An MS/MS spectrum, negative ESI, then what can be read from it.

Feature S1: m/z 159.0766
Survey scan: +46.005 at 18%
58.0286(7.7) C2H4NO-; 61.9872(87.7); 65.0133(11.0) C3HN2- (C3H10O3 lost); 78.9177(16.0); 84.0442(2.9); 85.0283(3.0); 88.0392(16.6) C3H6NO2- (C3H5NO lost); 91.0289(3.8); 96.0442(6.3) C5H6NO- (CH5NO2 lost); 97.0647(17.5); 98.0599(15.3) C5H8NO- (CH3NO2 lost); 106.0398(15.2); 113.0709(11.5) C5H9N2O- (CH2O2 lost); 115.0753(34.1); 115.0866(10.2) C5H11N2O- (CO2 lost); 116.0243(2.1); 118.0400(6.1); 119.0479(4.7); 132.0557(19.4); 141.0660(100.0) C6H9N2O2- (H2O lost); 142.0500(28.4) C6H8NO3- (NH3 lost); 159.0767(84.8) precursor
-> Best ion formula, uncertain: C6H11N2O3-. Confidence 0.86. Retention 10.5 min. Collision energy 35.

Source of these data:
Mass spectrometer: Q Exactive
Preparation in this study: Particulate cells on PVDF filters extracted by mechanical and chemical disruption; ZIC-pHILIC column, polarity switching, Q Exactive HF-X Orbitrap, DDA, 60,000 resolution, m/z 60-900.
Setting: Puget Sound seawater, 8 m depth, summer
Material: marine particulate matter on filter
Time: 24 hours
Method: HILIC negative mode DDA
Treatment: 13C7,15N-labelled homarine
Dose: 90 nM
Latitude and longitude as deposited: 48.15 N, 123.01 W
Study: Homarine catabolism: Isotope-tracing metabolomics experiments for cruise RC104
